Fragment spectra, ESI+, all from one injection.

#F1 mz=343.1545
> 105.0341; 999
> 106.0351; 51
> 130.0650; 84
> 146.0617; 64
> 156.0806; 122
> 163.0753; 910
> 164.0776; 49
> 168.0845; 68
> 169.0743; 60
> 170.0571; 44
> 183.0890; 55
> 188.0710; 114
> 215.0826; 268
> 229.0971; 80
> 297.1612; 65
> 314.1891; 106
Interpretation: Tentatively Di(propylene glycol) dibenzoate, CC(COCC(C)OC(=O)c1ccccc1)OC(=O)c1ccccc1 or a related isomer (C20H22O5, [M+H]+). (p = 0.51). Observed at 239 s.
Fragment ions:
  163.0753: C10H11O2+
  105.0341: C7H5O+
Possible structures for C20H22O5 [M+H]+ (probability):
  Di(propylene glycol) dibenzoate, CC(COCC(C)OC(=O)c1ccccc1)OC(=O)c1ccccc1: 0.31
  2-(2-benzoyloxypropoxy)propyl benzoate, CC(COC(=O)c1ccccc1)OCC(C)OC(=O)c1ccccc1: 0.18
  3-(3-benzoyloxypropoxy)propyl benzoate, O=C(OCCCOCCCOC(=O)c1ccccc1)c1ccccc1: 0.10
  3-(2-benzoyloxypropoxy)propyl benzoate, CC(COCCCOC(=O)c1ccccc1)OC(=O)c1ccccc1: 0.03
  other: 0.38

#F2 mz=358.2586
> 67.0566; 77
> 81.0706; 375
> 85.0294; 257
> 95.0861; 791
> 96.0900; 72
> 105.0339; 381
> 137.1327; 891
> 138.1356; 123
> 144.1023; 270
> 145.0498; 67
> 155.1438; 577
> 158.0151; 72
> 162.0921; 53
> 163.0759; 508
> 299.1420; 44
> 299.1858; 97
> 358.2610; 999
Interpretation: Likely formula C19H35NO5 ([M+H]+, ion C19H36NO5+). (p = 0.78). Observed at 279 s.
Fragment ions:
  358.2610: precursor
  299.1858: C16H27O5+ (loss of C3H9N)
  163.0759: C10H11O2+
  162.0921: C10H12NO+
  155.1438: C10H19O+
  145.0498: C6H9O4+
  144.1023: C7H14NO2+
  137.1327: C10H17+
  105.0339: C7H5O+
  95.0861: C7H11+
  85.0294: C4H5O2+
  81.0706: C6H9+

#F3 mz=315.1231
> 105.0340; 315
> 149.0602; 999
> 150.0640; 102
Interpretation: Tentatively Diethylene glycol dibenzoate, O=C(OCCOCCOC(=O)c1ccccc1)c1ccccc1 (C18H18O5, [M+H]+). (p = 0.56). Observed at 322 s.
Fragment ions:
  149.0602: C9H9O2+
  105.0340: C7H5O+
Possible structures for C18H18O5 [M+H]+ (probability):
  Diethylene glycol dibenzoate, O=C(OCCOCCOC(=O)c1ccccc1)c1ccccc1: 0.56
  other: 0.44

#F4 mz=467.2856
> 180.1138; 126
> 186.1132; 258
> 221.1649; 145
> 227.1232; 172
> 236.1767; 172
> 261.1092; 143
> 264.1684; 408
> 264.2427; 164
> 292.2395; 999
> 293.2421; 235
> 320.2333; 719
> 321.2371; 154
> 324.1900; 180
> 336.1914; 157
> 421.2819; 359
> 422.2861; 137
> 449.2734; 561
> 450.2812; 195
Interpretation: Best ion formula, uncertain: C23H39N4O6+. (p = 0.56). Observed at 271 s.
Fragment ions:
  449.2734: C23H37N4O5+ (loss of H2O)
  421.2819: C22H37N4O4+ (loss of CH2O2)
  336.1914: C17H26N3O4+
  324.1900: C16H26N3O4+
  320.2333: C18H30N3O2+
  292.2395: C17H30N3O+
  264.2427: C16H30N3+
  261.1092: C10H17N2O6+
  236.1767: C13H22N3O+
  227.1232: C7H19N2O6+
  221.1649: C13H21N2O+
  186.1132: C9H16NO3+
  180.1138: C9H14N3O+

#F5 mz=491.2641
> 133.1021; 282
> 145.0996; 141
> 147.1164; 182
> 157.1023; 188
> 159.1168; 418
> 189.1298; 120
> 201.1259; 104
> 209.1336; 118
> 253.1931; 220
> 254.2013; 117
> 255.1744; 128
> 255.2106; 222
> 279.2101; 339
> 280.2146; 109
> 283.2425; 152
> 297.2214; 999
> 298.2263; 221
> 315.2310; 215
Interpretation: Best ion formula, uncertain: C27H39O8+. Class: Steroids and steroid derivatives. (p = 0.87). Observed at 242 s.
Fragment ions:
  315.2310: C21H31O2+
  297.2214: C21H29O+
  283.2425: C21H31+
  279.2101: C21H27+
  255.2106: C19H27+
  255.1744: C18H23O+
  253.1931: C19H25+
  209.1336: C16H17+
  201.1259: C14H17O+
  189.1298: C13H17O+
  159.1168: C12H15+
  157.1023: C12H13+
  147.1164: C11H15+
  133.1021: C10H13+

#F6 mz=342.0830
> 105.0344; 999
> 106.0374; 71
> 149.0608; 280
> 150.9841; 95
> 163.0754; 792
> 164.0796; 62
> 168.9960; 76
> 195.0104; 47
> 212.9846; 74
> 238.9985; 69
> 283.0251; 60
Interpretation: Candidate ion formulas, none certain: C9H21NNaO9S+ (95% of fragment height); C13H17N3O6P+ (100% of fragment height). Observed at 363 s.

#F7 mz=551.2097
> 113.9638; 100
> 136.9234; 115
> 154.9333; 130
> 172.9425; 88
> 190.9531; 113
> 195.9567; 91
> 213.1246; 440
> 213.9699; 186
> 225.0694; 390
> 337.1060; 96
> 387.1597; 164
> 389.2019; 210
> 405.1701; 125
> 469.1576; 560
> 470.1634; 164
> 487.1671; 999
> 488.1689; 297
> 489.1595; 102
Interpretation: Candidate ion formulas, none certain: C27H36KN4O4S+ (93% of fragment height). The first would be C27H36N4O4S as [M+K]+. If C27H36KN4O4S+: peaks explained: 489.1595 C26H30KN2O3S+, 469.1576 C23H30KN2O4S+, 213.9699 C4H5KN3O3S+, 195.9567 C4H3KN3O2S+, 190.9531 C2H4KN2O4S+, 172.9425 C2H2KN2O3S+, 154.9333 C2KN2O2S+, 113.9638 C3NO2S+. Observed at 244 s.

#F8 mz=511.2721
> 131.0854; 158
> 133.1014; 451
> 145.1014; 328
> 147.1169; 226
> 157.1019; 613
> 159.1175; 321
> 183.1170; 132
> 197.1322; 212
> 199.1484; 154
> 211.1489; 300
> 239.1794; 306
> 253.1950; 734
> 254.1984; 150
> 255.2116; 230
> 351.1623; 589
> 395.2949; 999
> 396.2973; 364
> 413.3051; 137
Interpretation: Likely formula C27H42O7S ([M+H]+, ion C27H43O7S+). Class: Steroids and steroid derivatives. (p = 0.75). Observed at 268 s.
Fragment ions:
  413.3051: C27H41O3+ (loss of H2O4S)
  395.2949: C24H43O2S+
  351.1623: C19H27O4S+
  255.2116: C19H27+
  253.1950: C19H25+
  239.1794: C18H23+
  211.1489: C16H19+
  199.1484: C15H19+
  197.1322: C15H17+
  183.1170: C14H15+
  159.1175: C12H15+
  157.1019: C12H13+
  147.1169: C11H15+
  145.1014: C11H13+
  133.1014: C10H13+
  131.0854: C10H11+

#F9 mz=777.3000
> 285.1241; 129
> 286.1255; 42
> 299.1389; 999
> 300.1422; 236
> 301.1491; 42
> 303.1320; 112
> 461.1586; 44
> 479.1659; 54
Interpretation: Likely formula C39H44N4O13 ([M+H]+, ion C39H45N4O13+). Class: Tetrapyrroles and derivatives. (p = 0.76). Observed at 288 s.
Fragment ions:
  285.1241: C16H17N2O3+

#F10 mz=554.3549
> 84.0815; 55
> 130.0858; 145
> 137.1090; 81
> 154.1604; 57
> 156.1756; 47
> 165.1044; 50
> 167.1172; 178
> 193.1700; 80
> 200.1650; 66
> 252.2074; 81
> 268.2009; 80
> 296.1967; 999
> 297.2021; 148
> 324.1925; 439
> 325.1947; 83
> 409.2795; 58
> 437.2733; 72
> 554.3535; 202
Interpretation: Candidate ion formulas, none certain: C27H48N5O7+ (100% of fragment height). By mass alone: 154.1604 C10H20N+, 137.1090 C8H13N2+, 84.0815 C5H10N+. Observed at 252 s.

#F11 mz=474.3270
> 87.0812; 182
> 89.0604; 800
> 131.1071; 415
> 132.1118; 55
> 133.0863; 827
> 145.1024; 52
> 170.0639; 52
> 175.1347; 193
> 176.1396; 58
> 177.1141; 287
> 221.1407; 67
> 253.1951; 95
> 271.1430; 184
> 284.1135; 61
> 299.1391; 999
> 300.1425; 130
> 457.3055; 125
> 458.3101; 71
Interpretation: Likely formula C21H44O10 ([M+NH4]+, ion C21H48NO10+). Class: Organooxygen compounds. (p = 0.95). Observed at 235 s.
Fragment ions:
  457.3055: C21H45O10+ (loss of NH3)
  253.1951: C19H25+
  221.1407: C10H21O5+
  177.1141: C8H17O4+
  175.1347: C9H19O3+
  145.1024: C11H13+
  133.0863: C6H13O3+
  131.1071: C7H15O2+
  89.0604: C4H9O2+
  87.0812: C5H11O+
Possible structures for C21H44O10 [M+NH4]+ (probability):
  CCCOCCOCCOCCOCCOCCOCCOCCOCCOCCO: 0.30
  CC(C)OCCOCCOCCOCCOCCOCCOCCOCCOCCO: 0.21
  CCCC(O)COCCOCCOCCOCCOCCOCCOCCOCCO: 0.03
  other: 0.46

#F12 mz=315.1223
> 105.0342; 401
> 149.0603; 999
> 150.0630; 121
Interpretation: Likely Diethylene glycol dibenzoate, O=C(OCCOCCOC(=O)c1ccccc1)c1ccccc1 or a close isomer (C18H18O5, [M+H]+). (p = 0.89). Observed at 428 s.
Fragment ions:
  149.0603: C9H9O2+
  105.0342: C7H5O+
Possible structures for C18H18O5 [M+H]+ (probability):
  Diethylene glycol dibenzoate, O=C(OCCOCCOC(=O)c1ccccc1)c1ccccc1: 0.42
  other: 0.58

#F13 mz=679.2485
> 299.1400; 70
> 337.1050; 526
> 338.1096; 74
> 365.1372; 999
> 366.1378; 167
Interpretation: Candidate ion formulas, none certain: C38H40NaO10+ (100% of fragment height). Observed at 335 s.

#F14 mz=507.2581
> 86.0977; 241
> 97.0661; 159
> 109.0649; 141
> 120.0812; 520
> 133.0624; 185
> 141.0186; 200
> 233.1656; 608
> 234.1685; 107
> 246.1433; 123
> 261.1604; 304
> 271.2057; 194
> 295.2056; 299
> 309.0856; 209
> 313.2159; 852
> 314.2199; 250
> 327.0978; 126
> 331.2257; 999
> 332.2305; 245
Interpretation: Mass differences fit C6H8O6 to 331.2257. By mass alone: 86.0977 C5H12N+. Observed at 250 s.

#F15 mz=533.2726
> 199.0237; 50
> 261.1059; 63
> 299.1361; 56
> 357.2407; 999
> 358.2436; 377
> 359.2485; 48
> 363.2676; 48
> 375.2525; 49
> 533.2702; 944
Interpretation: Likely formula C27H42O9 ([M+Na]+, ion C27H42NaO9+). Class: Steroids and steroid derivatives. (p = 0.88). Observed at 278 s.
Fragment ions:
  533.2702: precursor
  357.2407: C21H34NaO3+
  299.1361: C11H23O9+
Possible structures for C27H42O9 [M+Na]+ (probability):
  17alpha-hydroxypregnanolone glucuronide, CC(=O)C1(O)CCC2C3CCC4CC(OC5OC(C(=O)O)C(O)C(O)C5O)CCC4(C)C3CCC21C: 0.08
  CC12CCC(O)CC1CCC1C2CCC2(C)C(C(=O)COC3OC(C(=O)O)C(O)C(O)C3O)CCC12: 0.06
  other: 0.86

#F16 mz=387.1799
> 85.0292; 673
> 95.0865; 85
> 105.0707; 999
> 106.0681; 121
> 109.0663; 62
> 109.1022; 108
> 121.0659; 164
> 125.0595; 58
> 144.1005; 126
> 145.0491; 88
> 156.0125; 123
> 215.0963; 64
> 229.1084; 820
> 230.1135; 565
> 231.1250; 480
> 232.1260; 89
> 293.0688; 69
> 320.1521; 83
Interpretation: Best ion formula, uncertain: C22H27O6+. (p = 0.61). Observed at 322 s.
Fragment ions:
  231.1250: C11H19O5+
  229.1084: C11H17O5+
  145.0491: C6H9O4+
  125.0595: C7H9O2+
  121.0659: C8H9O+
  109.1022: C8H13+
  109.0663: C7H9O+
  105.0707: C8H9+
  95.0865: C7H11+
  85.0292: C4H5O2+
Possible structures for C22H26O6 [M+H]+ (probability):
  Cc1ccc(C2OC3COC(c4ccc(C)cc4)OC3C(C(O)CO)O2)cc1: 0.48
  other: 0.52

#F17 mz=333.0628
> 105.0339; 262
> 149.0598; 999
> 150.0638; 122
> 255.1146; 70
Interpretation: Likely Sulfadimethoxine, COc1cc(NS(=O)(=O)c2ccc(N)cc2)nc(OC)n1 (C12H14N4O4S, [M+Na]+). Class: Benzene and substituted derivatives. This ion alone may not settle the call. (p = 0.74). Observed at 233 s.
Fragment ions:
  149.0598: C9H9O2+
  105.0339: C7H5O+

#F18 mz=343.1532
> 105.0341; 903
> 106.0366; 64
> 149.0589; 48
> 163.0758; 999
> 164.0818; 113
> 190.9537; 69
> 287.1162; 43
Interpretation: Tentatively Di(propylene glycol) dibenzoate, CC(COCC(C)OC(=O)c1ccccc1)OC(=O)c1ccccc1 (C20H22O5, [M+H]+). Class: Benzene and substituted derivatives. (p = 0.61). Observed at 282 s.
Fragment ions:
  163.0758: C10H11O2+
  149.0589: C9H9O2+
  105.0341: C7H5O+
Possible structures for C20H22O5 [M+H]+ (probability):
  Di(propylene glycol) dibenzoate, CC(COCC(C)OC(=O)c1ccccc1)OC(=O)c1ccccc1: 0.61
  2-(2-benzoyloxypropoxy)propyl benzoate, CC(COC(=O)c1ccccc1)OCC(C)OC(=O)c1ccccc1: 0.11
  3-(3-benzoyloxypropoxy)propyl benzoate, O=C(OCCCOCCCOC(=O)c1ccccc1)c1ccccc1: 0.10
  2-(1-benzoyloxypropan-2-yloxy)propyl benzoate, CC(COC(=O)c1ccccc1)OC(C)COC(=O)c1ccccc1: 0.09
  other: 0.09

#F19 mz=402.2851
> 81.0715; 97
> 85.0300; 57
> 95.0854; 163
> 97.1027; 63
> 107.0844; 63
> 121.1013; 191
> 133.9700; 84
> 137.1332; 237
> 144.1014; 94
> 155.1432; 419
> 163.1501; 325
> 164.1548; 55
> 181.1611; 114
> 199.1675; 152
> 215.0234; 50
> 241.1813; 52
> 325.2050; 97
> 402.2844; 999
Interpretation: Likely formula C21H39NO6 ([M+H]+, ion C21H40NO6+). (p = 0.88). Observed at 276 s.
Fragment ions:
  402.2844: precursor
  325.2050: C18H29O5+ (loss of C3H11NO)
  241.1813: C14H25O3+
  199.1675: C12H23O2+
  181.1611: C12H21O+
  163.1501: C12H19+
  155.1432: C10H19O+
  144.1014: C7H14NO2+
  137.1332: C10H17+
  121.1013: C9H13+
  107.0844: C8H11+
  97.1027: C7H13+
  95.0854: C7H11+
  85.0300: C4H5O2+
  81.0715: C6H9+

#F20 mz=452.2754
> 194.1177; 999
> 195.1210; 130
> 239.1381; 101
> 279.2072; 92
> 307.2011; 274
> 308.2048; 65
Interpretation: Candidate ion formulas, none certain: C23H38N3O6+ (100% of fragment height); C21H43NO7P+ (97% of fragment height). Observed at 323 s.

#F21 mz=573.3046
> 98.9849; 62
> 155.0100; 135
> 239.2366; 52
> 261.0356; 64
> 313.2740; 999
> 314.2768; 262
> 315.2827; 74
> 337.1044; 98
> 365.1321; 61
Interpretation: Likely the lipid LPI 16:0 (C25H49O12P, [M+H]+). (p = 0.88). Observed at 382 s.
Fragment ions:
  313.2740: C19H37O3+
  239.2366: C16H31O+
  155.0100: C3H8O5P+
  98.9849: H4O4P+

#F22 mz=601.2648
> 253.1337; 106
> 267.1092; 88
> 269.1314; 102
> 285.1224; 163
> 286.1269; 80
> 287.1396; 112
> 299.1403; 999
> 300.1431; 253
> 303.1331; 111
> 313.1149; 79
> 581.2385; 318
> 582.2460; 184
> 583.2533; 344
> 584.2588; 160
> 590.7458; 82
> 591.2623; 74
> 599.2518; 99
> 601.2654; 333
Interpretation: Likely formula C33H36N4O7 ([M+H]+, ion C33H37N4O7+). Class: Tetrapyrroles and derivatives. (p = 0.82). Observed at 301 s.
Fragment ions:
  601.2654: precursor
  583.2533: C33H35N4O6+ (loss of H2O)
  313.1149: C12H17N4O6+
  299.1403: C17H19N2O3+
  287.1396: C16H19N2O3+
  267.1092: C11H15N4O4+
  253.1337: C16H17N2O+

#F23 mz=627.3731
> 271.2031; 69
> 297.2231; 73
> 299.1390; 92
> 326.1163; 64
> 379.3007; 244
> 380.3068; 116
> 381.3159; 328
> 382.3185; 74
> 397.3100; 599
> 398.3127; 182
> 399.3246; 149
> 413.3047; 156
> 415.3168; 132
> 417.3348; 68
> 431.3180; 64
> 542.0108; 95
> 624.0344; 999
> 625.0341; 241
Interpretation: Best ion formula, uncertain: C33H55O11+. Much of the strong signal is not assigned to this ion. Observed at 295 s.

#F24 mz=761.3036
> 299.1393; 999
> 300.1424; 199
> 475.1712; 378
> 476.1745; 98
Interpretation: Tentatively Bilirubin glucuronide, C=CC1=C(C)C(=Cc2[nH]c(Cc3[nH]c(C=C4NC(=O)C(C)=C4C=C)c(C)c3CCC(=O)O)c(CCC(=O)OC3OC(C(=O)O)C(O)C(O)C3O)c2C)NC1=O or a related isomer (C39H44N4O12, [M+H]+). Class: Tetrapyrroles and derivatives. (p = 0.53). Observed at 328 s.
Possible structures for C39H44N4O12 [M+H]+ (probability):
  Bilirubin glucuronide, C=CC1=C(C)C(=Cc2[nH]c(Cc3[nH]c(C=C4NC(=O)C(C)=C4C=C)c(C)c3CCC(=O)O)c(CCC(=O)OC3OC(C(=O)O)C(O)C(O)C3O)c2C)NC1=O: 0.23
  mono(glucosyluronic acid)bilirubin, C=CC1=C(C)C(=Cc2[nH]c(Cc3[nH]c(C=C4NC(=O)C(C)=C4C=C)c(C)c3CCC(=O)OC3OC(C(=O)O)C(O)C(O)C3O)c(CCC(=O)O)c2C)NC1=O: 0.21
  C=CC1=C(C)C(=Cc2[nH]c(Cc3[nH]c(C=C4NC(=O)C(C)=C4C=C)c(C)c3CCC(=O)O)c(CCC(=O)OC3C(O)C(O)OC(C(=O)O)C3O)c2C)NC1=O: 0.03
  C=CC1=C(C)C(=Cc2[nH]c(Cc3[nH]c(C=C4NC(=O)C(C)=C4C=C)c(C)c3CCC(=O)O)c(CCC(=O)OC3C(O)OC(C(=O)O)C(O)C3O)c2C)NC1=O: 0.03
  other: 0.50

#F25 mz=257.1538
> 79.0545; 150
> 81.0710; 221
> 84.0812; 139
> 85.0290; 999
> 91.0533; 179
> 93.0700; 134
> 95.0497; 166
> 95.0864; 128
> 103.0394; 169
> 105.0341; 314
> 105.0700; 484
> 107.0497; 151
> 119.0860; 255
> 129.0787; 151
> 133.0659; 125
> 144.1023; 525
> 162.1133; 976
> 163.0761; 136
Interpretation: By mass alone: 95.0864 C7H11+, 84.0812 C5H10N+, 81.0710 C6H9+. Observed at 279 s.

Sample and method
Species: Homo sapiens
MS platform: maXis
Preparation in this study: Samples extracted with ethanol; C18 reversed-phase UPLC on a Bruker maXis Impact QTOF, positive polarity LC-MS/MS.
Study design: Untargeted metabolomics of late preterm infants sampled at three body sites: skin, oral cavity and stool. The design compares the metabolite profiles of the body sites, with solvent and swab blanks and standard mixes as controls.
Method: C18 RP-UPLC maXis Impact positive mode
Clinical group: healthy late preterm infant
Material: feces
Accession: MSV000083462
